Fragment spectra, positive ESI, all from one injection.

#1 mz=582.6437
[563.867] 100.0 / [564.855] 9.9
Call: Likely inorganic or metal-containing ion. This scan alone may not settle the call. Retention 1595 s.

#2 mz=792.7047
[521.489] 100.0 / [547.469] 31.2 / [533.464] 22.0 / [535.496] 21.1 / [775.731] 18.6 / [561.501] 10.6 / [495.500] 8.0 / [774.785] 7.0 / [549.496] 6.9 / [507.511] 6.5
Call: The ion is C49H94NO6+. Retention 1605 s.

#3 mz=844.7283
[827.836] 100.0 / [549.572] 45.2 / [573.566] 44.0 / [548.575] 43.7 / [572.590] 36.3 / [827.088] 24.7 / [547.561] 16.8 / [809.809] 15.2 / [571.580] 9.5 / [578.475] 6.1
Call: Best ion formula, uncertain: C53H96NO6+. The selected precursor is its M+2 isotope peak. Retention 1593 s.

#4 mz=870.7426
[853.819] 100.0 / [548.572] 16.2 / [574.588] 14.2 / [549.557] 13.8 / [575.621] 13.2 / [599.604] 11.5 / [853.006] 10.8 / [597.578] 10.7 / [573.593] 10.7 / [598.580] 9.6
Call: Best ion formula, uncertain: C55H98NO6+. The selected precursor is its M+2 isotope peak. Retention 1604 s.

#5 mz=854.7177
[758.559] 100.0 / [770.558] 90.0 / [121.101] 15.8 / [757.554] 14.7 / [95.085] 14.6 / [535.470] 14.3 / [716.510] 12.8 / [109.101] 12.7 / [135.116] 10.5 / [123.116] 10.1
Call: The ion is C54H96NO6+. Retention 1595 s.

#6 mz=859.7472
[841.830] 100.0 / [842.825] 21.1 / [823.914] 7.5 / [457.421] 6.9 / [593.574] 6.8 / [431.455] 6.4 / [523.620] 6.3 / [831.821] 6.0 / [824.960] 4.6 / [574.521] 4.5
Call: Best ion formula, uncertain: C53H99N2O6+. This ion alone may not settle the call. Retention 1610 s.

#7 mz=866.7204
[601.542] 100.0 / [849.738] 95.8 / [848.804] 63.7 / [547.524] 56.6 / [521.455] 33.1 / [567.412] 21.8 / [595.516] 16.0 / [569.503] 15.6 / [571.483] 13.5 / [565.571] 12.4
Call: The ion is C55H96NO6+. Retention 1599 s.

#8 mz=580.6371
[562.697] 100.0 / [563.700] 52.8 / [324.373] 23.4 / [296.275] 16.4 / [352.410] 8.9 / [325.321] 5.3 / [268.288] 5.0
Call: Likely inorganic or metal-containing ion. This scan alone may not settle the call. Retention 1602 s.

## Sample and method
Source given for the study: soil microbial community
Acquired on: LTQ Orbitrap Velos Pro
Method: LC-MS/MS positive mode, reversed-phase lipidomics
Treatment: dry soil, no rewetting
Material: arid grassland soil
Time: 0 min after wet-up
Project: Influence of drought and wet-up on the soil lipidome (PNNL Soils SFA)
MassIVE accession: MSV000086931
